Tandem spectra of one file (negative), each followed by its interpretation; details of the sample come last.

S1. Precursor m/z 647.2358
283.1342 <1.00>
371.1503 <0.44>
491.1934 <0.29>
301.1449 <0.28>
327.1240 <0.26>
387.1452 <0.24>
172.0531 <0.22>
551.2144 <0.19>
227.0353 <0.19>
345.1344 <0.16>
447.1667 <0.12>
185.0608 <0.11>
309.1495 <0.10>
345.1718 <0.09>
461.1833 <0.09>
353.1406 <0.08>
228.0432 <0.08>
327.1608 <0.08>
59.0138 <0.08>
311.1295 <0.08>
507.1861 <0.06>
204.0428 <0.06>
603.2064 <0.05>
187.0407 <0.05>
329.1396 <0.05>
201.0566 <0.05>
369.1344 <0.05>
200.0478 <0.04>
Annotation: Best ion formula, uncertain: C32H39O14-. Estimated probability 0.57. Collision energy 27.5.
Peaks:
  551.2144 C27H35O12- (C5H4O2 lost)
  507.1861 C25H31O11-
  491.1934 C25H31O10-
  461.1833 C24H29O9-
  447.1667 C23H27O9-
  387.1452 C21H23O7-
  371.1503 C21H23O6-
  369.1344 C21H21O6-
  353.1406 C21H21O5-
  345.1718 C20H25O5-
  345.1344 C19H21O6-
  329.1396 C19H21O5-
  327.1608 C20H23O4-
  327.1240 C19H19O5-
  311.1295 C19H19O4-
  309.1495 C20H21O3-
  301.1449 C18H21O4-
  283.1342 C18H19O3-
  227.0353 C13H7O4-
  201.0566 C12H9O3-
  187.0407 C11H7O3-
  185.0608 C12H9O2-
  172.0531 C11H8O2-•
  59.0138 C2H3O2-

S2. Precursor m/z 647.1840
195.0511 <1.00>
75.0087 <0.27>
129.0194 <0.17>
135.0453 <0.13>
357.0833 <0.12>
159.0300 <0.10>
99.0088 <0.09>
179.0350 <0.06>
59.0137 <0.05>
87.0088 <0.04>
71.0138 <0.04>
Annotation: Ranked ion formulas (unconfirmed): C27H35O18- (score 0.73, explains 100%). If right, neutral C27H36O18, [M-H]-. Under C27H35O18-: peaks explained: 357.0833 C15H17O10-, 195.0511 C6H11O7-, 179.0350 C9H7O4-, 159.0300 C6H7O5-, 135.0453 C8H7O2-, 129.0194 C5H5O4-, 99.0088 C4H3O3-, 87.0088 C3H3O3-, 75.0087 C2H3O3-, 59.0137 C2H3O2-. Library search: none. Collision energy 27.5.

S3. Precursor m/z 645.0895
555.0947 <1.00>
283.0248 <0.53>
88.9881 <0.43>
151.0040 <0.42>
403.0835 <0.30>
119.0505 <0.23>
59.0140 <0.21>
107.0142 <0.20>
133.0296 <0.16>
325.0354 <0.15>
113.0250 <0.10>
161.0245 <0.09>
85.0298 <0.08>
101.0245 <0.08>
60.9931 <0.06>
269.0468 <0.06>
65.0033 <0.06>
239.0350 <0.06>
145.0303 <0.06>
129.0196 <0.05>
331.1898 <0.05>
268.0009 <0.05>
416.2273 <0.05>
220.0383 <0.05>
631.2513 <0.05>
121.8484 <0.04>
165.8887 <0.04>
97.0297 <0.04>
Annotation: Ranked ion formulas (unconfirmed): C32H21O15- (score 0.78, explains 94%). If right, neutral C32H22O15, [M-H]-. Under C32H21O15-: assigned ions: 555.0947 C30H19O11-, 403.0835 C23H15O7-, 325.0354 C17H9O7-, 269.0468 C15H9O5-, 161.0245 C9H5O3-, 145.0303 C9H5O2-, 133.0296 C8H5O2-, 129.0196 C5H5O4-, 119.0505 C8H7O-, 113.0250 C5H5O3-, 101.0245 C4H5O3-, 88.9881 C2HO4-, 85.0298 C4H5O2-, 65.0033 C4HO-, 60.9931 CHO3-, 59.0140 C2H3O2-. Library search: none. Collision energy 27.5.

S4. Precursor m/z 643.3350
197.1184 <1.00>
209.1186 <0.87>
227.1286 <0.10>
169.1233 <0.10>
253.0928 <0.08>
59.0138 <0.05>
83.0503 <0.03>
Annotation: C32H51O13-; most likely C32H52O13 as [M-H]-. No structure assigned. Estimated probability 0.72. Collision energy 27.5.
Peaks:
  253.0928 C9H17O8-
  227.1286 C12H19O4-
  209.1186 C12H17O3-
  197.1184 C11H17O3-
  169.1233 C10H17O2-
  59.0138 C2H3O2-

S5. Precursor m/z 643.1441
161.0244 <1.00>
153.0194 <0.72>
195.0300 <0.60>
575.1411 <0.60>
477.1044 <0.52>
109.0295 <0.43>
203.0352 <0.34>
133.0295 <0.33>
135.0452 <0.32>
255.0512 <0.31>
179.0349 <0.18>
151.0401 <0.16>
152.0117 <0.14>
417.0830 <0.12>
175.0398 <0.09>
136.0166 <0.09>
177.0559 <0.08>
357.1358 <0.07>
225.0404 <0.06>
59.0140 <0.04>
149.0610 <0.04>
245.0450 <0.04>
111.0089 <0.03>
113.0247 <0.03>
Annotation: Best ion formula, uncertain: C28H32ClO15-. Estimated probability 0.82. Collision energy 27.5.
Peaks:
  575.1411 C27H27O14- (CH5ClO lost)
  477.1044 C22H21O12-
  417.0830 C20H17O10-
  357.1358 C20H21O6-
  255.0512 C11H11O7-
  225.0404 C10H9O6-
  203.0352 C11H7O4-
  195.0300 C9H7O5-
  179.0349 C9H7O4-
  177.0559 C10H9O3-
  175.0398 C10H7O3-
  161.0244 C9H5O3-
  153.0194 C7H5O4-
  152.0117 C7H4O4-•
  151.0401 C8H7O3-
  135.0452 C8H7O2-
  133.0295 C8H5O2-
  109.0295 C6H5O2-
  59.0140 C2H3O2-
Chance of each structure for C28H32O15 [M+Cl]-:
  O=C(C=Cc1ccc(O)c(O)c1)OC1C(COC2OCC(O)C(O)C2O)OC2OCC(c3ccc(O)c(O)c3)OC2C1O (0.18)
  something else (0.82)

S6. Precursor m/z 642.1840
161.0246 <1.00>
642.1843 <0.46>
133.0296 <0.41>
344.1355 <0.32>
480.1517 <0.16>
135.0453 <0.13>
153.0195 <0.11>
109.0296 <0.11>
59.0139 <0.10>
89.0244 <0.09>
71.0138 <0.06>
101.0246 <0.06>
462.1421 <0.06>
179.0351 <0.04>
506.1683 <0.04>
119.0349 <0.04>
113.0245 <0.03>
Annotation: Low-mass fragments fit 109.0296 C6H5O2-, 101.0246 C4H5O3-, 89.0244 C3H5O3-, 71.0138 C3H3O2-, 59.0139 C2H3O2-. Ranked ion formulas (unconfirmed): C31H32NO14- (score 0.40, explains 100%). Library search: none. Collision energy 27.5.

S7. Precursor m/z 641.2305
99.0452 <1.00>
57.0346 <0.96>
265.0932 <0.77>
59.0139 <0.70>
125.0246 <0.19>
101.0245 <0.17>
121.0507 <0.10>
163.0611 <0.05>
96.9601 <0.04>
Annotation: Ranked ion formulas (unconfirmed): C26H41O18- (score 0.62, explains 95%); C27H37N4O14- (score 0.21, explains 97%); C27H45O13S2- (score 0.13, explains 98%). Under C26H41O18-: assigned ions: 265.0932 C10H17O8-, 163.0611 C6H11O5-, 125.0246 C6H5O3-, 121.0507 C4H9O4-, 101.0245 C4H5O3-, 99.0452 C5H7O2-, 59.0139 C2H3O2-, 57.0346 C3H5O-. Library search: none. Collision energy 27.5.

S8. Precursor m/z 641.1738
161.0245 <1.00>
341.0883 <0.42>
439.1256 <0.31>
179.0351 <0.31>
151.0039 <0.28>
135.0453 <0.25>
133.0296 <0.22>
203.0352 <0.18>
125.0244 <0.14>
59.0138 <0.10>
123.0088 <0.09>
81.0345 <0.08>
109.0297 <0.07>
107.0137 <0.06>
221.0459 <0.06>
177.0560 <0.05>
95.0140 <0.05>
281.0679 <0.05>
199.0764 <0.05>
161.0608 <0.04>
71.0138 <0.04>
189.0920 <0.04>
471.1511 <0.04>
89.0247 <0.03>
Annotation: Best ion formula, uncertain: C28H33O17-. Estimated probability 0.57. Collision energy 27.5.
Peaks:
  439.1256 C20H23O11-
  341.0883 C15H17O9-
  221.0459 C11H9O5-
  203.0352 C11H7O4-
  199.0764 C13H11O2-
  179.0351 C9H7O4-
  177.0560 C10H9O3-
  161.0608 C10H9O2-
  161.0245 C9H5O3-
  135.0453 C8H7O2-
  133.0296 C8H5O2-
  125.0244 C6H5O3-
  109.0297 C6H5O2-
  95.0140 C5H3O2-
  81.0345 C5H5O-
  71.0138 C3H3O2-
  59.0138 C2H3O2-

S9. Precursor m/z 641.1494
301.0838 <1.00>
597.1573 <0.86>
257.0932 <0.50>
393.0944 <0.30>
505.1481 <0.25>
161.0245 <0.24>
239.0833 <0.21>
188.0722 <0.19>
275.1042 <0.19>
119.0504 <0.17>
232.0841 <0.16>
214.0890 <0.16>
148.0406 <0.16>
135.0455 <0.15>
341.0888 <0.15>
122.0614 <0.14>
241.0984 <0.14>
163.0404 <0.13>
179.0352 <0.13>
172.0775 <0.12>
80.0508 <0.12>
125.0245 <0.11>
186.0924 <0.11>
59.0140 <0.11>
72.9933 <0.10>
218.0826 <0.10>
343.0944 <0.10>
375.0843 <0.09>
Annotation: Low-mass fragments fit 125.0245 C6H5O3-, 122.0614 C7H8NO-, 80.0508 C5H6N-, 72.9933 C2HO3-, 59.0140 C2H3O2-. No confident formula. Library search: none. Collision energy 27.5.

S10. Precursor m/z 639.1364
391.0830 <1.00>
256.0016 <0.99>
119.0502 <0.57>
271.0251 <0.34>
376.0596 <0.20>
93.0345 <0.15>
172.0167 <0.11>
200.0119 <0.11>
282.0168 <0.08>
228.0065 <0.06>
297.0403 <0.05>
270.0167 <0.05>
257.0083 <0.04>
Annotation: C31H27O15-; most likely C31H28O15 as [M-H]-. No structure assigned. Estimated probability 0.77. Collision energy 27.5.
Peaks:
  391.0830 C22H15O7-
  376.0596 C21H12O7-•
  297.0403 C16H9O6-
  119.0502 C8H7O-
  93.0345 C6H5O-

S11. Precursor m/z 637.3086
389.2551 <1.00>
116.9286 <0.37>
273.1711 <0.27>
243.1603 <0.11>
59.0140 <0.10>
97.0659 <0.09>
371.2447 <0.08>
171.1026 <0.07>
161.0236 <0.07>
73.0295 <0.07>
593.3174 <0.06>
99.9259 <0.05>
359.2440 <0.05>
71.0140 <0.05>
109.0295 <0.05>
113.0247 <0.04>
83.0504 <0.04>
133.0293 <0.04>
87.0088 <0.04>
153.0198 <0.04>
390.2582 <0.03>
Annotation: Low-mass fragments fit 171.1026 C9H15O3-, 97.0659 C6H9O-, 73.0295 C3H5O2-, 59.0140 C2H3O2-. No confident formula. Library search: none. Collision energy 27.5.

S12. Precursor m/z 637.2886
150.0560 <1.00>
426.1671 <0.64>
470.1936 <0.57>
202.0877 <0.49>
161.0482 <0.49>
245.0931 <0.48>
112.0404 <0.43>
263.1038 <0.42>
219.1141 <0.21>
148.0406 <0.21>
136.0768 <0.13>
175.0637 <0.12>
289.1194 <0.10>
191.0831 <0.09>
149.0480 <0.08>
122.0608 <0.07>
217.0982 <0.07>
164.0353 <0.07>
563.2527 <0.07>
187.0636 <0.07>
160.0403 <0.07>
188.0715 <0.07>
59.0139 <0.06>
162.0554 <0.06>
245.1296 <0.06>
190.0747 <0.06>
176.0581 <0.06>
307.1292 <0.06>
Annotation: Low-mass fragments fit 136.0768 C8H10NO-, 122.0608 C7H8NO-, 112.0404 C5H6NO2-, 59.0139 C2H3O2-. No confident formula. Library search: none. Collision energy 27.5.

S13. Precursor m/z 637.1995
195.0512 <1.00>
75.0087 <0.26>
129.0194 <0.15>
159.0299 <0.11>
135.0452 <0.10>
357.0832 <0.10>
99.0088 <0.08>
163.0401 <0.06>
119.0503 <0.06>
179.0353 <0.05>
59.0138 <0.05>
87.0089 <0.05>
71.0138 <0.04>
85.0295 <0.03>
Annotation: Ranked ion formulas (unconfirmed): C26H37O18- (score 0.71, explains 100%); C27H41O13S2- (score 0.12, explains 100%). Under C26H37O18-: fragments: 357.0832 C15H17O10-, 195.0512 C6H11O7-, 179.0353 C9H7O4-, 163.0401 C9H7O3-, 159.0299 C6H7O5-, 135.0452 C8H7O2-, 129.0194 C5H5O4-, 119.0503 C8H7O-, 99.0088 C4H3O3-, 87.0089 C3H3O3-, 75.0087 C2H3O3-, 59.0138 C2H3O2-. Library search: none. Collision energy 27.5.

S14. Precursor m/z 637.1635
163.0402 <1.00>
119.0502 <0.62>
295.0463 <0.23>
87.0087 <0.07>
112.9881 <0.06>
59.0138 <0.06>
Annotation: Ranked ion formulas (unconfirmed): C25H33O19- (score 0.56, explains 96%); C26H29N4O15- (score 0.15, explains 96%). If right, neutral C25H34O19, [M-H]-. Under C25H33O19-: main product ions: 295.0463 C13H11O8-, 163.0402 C9H7O3-, 119.0502 C8H7O-, 112.9881 C4HO4-, 87.0087 C3H3O3-, 59.0138 C2H3O2-. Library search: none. Collision energy 27.5.

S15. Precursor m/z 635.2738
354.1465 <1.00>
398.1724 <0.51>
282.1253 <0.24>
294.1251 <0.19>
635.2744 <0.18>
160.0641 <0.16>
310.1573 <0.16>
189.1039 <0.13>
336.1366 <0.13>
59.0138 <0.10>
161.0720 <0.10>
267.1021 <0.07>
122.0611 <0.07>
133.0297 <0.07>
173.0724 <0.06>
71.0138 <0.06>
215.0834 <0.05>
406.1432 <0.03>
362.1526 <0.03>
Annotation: Low-mass fragments fit 122.0611 C7H8NO-, 71.0138 C3H3O2-, 59.0138 C2H3O2-. No confident formula. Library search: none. Collision energy 27.5.

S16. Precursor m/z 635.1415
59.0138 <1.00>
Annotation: Best ion formula, uncertain: C32H27O14-. Estimated probability 0.85. Collision energy 27.5.
Peaks:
  59.0138 C2H3O2-

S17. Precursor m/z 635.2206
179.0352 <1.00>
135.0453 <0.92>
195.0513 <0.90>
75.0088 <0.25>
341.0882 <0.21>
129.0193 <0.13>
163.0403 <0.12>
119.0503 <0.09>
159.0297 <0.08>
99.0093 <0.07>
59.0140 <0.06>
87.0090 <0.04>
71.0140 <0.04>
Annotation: Ranked ion formulas (unconfirmed): C27H39O17- (score 0.64, explains 95%). Under C27H39O17-: assigned ions: 341.0882 C15H17O9-, 195.0513 C6H11O7-, 179.0352 C9H7O4-, 163.0403 C9H7O3-, 159.0297 C6H7O5-, 135.0453 C8H7O2-, 129.0193 C5H5O4-, 119.0503 C8H7O-, 99.0093 C4H3O3-, 87.0090 C3H3O3-, 75.0088 C2H3O3-, 59.0140 C2H3O2-. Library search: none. Collision energy 27.5.

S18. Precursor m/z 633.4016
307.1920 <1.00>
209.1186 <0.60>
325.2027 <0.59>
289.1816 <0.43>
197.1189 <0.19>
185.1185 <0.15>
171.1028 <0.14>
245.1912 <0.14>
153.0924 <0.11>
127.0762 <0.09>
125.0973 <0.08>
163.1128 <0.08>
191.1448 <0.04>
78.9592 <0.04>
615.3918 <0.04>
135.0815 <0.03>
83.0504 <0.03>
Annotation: Best ion formula, uncertain: C36H57O9-. Estimated probability 0.59. Collision energy 27.5.
Peaks:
  325.2027 C18H29O5-
  307.1920 C18H27O4-
  289.1816 C18H25O3-
  245.1912 C17H25O-
  209.1186 C12H17O3-
  197.1189 C11H17O3-
  185.1185 C10H17O3-
  171.1028 C9H15O3-
  163.1128 C11H15O-
  153.0924 C9H13O2-
  127.0762 C7H11O2-
  125.0973 C8H13O-

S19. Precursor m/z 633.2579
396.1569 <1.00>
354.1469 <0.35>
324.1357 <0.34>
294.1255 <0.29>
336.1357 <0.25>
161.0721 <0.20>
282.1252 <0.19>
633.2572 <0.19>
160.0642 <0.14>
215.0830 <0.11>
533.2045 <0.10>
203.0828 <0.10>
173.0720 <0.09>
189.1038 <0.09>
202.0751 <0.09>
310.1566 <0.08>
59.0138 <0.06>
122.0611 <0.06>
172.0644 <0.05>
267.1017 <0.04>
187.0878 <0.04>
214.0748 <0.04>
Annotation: Low-mass fragments fit 122.0611 C7H8NO-, 59.0138 C2H3O2-. No confident formula. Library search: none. Collision energy 27.5.

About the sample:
Species named by the depositors: Alsophila spinulosa
Acquired on: Q Exactive
Title: Reference metabolome of Alsophila spinulosa, several tissues, redundant spectra removed
